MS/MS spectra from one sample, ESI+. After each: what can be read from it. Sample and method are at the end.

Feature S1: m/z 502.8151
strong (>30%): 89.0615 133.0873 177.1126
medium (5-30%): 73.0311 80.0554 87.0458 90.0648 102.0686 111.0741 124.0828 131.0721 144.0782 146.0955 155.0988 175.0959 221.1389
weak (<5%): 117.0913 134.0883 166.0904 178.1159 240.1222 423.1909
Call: By mass alone: 89.0615 C4H9O2+, 87.0458 C4H7O2+. No formula scored well. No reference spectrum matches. Observed at 4.0 min.

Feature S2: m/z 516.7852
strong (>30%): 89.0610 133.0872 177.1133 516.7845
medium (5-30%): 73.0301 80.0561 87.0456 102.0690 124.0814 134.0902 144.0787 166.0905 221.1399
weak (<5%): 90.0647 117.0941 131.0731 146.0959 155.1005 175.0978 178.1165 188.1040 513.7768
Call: By mass alone: 89.0610 C4H9O2+, 87.0456 C4H7O2+, 73.0301 C3H5O2+. No formula scored well. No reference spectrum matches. Observed at 4.0 min.

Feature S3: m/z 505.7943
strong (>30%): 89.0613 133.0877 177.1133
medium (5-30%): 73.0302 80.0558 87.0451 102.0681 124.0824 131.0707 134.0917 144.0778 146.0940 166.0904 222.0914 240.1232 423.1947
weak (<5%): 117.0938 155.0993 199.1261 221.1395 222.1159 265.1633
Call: By mass alone: 89.0613 C4H9O2+, 87.0451 C4H7O2+, 73.0302 C3H5O2+. No formula scored well. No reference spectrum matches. Observed at 4.0 min.

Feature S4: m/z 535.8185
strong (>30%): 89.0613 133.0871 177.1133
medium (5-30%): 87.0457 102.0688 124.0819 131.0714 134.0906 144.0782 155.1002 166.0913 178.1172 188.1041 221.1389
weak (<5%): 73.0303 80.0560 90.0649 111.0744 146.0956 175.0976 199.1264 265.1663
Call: By mass alone: 89.0613 C4H9O2+, 87.0457 C4H7O2+. No formula scored well. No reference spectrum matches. Observed at 4.0 min.

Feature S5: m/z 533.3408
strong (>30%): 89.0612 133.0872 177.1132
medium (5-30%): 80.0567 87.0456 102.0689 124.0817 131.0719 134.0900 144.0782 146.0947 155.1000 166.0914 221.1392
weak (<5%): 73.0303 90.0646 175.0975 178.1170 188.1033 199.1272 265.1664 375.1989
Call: By mass alone: 89.0612 C4H9O2+, 87.0456 C4H7O2+. No formula scored well. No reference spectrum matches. Observed at 4.0 min.

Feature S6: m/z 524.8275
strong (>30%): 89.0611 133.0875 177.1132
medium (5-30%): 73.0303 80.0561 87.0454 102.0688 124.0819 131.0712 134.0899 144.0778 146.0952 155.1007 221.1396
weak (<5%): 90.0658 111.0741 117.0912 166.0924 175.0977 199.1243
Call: By mass alone: 89.0611 C4H9O2+, 87.0454 C4H7O2+, 73.0303 C3H5O2+. No formula scored well. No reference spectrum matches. Observed at 4.0 min.

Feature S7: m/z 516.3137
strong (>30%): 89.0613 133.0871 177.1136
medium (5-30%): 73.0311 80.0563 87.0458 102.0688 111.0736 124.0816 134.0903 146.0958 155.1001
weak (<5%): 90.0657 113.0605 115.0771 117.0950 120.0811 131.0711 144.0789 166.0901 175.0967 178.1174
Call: By mass alone: 89.0613 C4H9O2+, 87.0458 C4H7O2+. No formula scored well. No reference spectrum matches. Observed at 4.0 min.

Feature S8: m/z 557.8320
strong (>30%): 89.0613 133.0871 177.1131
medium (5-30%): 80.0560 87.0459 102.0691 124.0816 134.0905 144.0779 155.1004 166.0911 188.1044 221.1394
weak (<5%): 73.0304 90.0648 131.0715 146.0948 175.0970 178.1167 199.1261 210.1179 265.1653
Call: By mass alone: 89.0613 C4H9O2+, 87.0459 C4H7O2+. No formula scored well. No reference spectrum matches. Observed at 4.0 min.

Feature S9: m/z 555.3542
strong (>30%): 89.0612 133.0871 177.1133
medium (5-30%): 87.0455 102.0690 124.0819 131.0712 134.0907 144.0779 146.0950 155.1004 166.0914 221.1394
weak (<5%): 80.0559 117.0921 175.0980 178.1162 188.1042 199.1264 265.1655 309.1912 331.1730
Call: By mass alone: 89.0612 C4H9O2+, 87.0455 C4H7O2+. No formula scored well. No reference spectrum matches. Observed at 4.0 min.

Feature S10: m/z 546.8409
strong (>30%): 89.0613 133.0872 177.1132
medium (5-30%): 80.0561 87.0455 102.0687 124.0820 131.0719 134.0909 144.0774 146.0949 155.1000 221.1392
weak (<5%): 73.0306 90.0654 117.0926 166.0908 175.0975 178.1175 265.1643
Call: By mass alone: 89.0613 C4H9O2+, 87.0455 C4H7O2+. No formula scored well. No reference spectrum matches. Observed at 4.0 min.

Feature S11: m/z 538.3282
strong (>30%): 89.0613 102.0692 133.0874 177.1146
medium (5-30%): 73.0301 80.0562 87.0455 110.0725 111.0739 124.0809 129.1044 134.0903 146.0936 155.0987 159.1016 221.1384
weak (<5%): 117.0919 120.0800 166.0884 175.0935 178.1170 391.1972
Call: By mass alone: 129.1044 C6H13N2O+, 89.0613 C4H9O2+, 87.0455 C4H7O2+, 73.0301 C3H5O2+. No formula scored well. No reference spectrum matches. Observed at 4.1 min.

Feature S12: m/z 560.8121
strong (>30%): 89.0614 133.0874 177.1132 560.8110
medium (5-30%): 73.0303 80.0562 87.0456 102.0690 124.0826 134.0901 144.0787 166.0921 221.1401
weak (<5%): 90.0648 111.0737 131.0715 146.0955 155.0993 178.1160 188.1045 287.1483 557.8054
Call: By mass alone: 89.0614 C4H9O2+, 87.0456 C4H7O2+, 73.0303 C3H5O2+. No formula scored well. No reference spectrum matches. Observed at 4.1 min.

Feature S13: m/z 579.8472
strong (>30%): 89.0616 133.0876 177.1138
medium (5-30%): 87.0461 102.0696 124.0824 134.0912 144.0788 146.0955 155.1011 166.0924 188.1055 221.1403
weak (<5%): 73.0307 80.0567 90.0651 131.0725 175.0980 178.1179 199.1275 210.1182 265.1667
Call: By mass alone: 89.0616 C4H9O2+, 87.0461 C4H7O2+. No formula scored well. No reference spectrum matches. Observed at 4.1 min.

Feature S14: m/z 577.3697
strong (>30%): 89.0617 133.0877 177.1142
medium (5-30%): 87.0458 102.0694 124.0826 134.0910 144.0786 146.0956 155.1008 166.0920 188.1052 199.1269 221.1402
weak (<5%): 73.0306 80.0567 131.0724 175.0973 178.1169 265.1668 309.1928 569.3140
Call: By mass alone: 89.0617 C4H9O2+, 87.0458 C4H7O2+. No formula scored well. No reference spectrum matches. Observed at 4.1 min.

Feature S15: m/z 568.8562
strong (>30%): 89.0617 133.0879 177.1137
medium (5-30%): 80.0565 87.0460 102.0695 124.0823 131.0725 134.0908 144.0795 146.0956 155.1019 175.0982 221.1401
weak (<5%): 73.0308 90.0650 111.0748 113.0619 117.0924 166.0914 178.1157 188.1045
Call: By mass alone: 89.0617 C4H9O2+, 87.0460 C4H7O2+. No formula scored well. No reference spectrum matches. Observed at 4.1 min.

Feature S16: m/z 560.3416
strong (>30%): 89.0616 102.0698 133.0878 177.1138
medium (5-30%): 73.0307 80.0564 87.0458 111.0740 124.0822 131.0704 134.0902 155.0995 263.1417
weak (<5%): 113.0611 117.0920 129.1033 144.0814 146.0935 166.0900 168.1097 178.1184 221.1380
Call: By mass alone: 89.0616 C4H9O2+, 87.0458 C4H7O2+. No formula scored well. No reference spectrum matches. Observed at 4.1 min.

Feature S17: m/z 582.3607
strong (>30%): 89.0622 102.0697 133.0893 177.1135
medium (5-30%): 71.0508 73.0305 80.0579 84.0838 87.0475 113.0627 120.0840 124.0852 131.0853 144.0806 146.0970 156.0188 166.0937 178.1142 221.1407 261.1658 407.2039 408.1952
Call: By mass alone: 73.0305 C3H5O2+, 71.0508 C4H7O+. No formula scored well. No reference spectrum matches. Observed at 4.1 min.

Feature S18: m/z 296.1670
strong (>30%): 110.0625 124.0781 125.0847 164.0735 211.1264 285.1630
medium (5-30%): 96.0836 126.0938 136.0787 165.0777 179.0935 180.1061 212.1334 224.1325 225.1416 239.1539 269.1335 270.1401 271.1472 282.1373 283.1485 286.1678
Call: By mass alone: 126.0938 C7H12NO+, 124.0781 C7H10NO+. No formula scored well. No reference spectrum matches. Observed at 4.1 min.

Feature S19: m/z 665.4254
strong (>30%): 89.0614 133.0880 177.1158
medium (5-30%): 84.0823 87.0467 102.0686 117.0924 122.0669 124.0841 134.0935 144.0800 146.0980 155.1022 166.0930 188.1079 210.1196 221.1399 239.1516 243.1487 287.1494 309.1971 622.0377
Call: By mass alone: 146.0980 C10H12N+, 89.0614 C4H9O2+, 84.0823 C5H10N+. No formula scored well. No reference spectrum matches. Observed at 4.2 min.

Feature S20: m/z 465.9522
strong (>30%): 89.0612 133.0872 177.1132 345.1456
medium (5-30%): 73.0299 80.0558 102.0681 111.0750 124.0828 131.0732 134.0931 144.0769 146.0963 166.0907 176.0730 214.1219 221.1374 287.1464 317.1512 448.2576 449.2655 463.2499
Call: By mass alone: 89.0612 C4H9O2+, 73.0299 C3H5O2+. No formula scored well. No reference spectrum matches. Observed at 4.3 min.

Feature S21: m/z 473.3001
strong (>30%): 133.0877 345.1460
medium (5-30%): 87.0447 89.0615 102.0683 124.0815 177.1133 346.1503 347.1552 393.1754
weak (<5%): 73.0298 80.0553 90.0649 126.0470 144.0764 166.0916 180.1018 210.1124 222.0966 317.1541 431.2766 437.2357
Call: By mass alone: 89.0615 C4H9O2+, 87.0447 C4H7O2+. No formula scored well. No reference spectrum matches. Observed at 4.3 min.

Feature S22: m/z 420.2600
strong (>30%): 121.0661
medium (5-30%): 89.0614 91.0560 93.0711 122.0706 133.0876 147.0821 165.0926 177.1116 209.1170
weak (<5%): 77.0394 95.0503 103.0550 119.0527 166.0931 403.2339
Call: Likely OCCOCCOCCOCCOCCOCCOCCOc1ccccc1 (C20H34O8, [M+NH4]+). Observed at 4.3 min.
Chance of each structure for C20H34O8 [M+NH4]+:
  OCCOCCOCCOCCOCCOCCOCCOc1ccccc1: 0.78
  none of these: 0.22
Annotated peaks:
  89.0614: C4H9O2+ (piece *CCOCCO)
  91.0560: C7H7+
  93.0711: C7H9+
  121.0661: C8H9O+ (piece *CCOc1ccccc1)
  147.0821: C10H11O+
  165.0926: C10H13O2+ (piece *CCOCCOc1ccccc1)
  177.1116: C8H17O4+ (piece *CCOCCOCCOCCO)
  209.1170: C12H17O3+ (piece *CCOCCOCCOc1ccccc1)

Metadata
Source: Homo sapiens
MS platform: maXis
Preparation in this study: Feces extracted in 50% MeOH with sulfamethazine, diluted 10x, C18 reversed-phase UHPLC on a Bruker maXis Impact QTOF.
Sample metadata: material: feces; extract: 50% methanol; treatment: with buffer; clinical group: HIV infection with opioid and methamphetamine addiction; method: C18 RP-UHPLC, Bruker maXis Impact
Project: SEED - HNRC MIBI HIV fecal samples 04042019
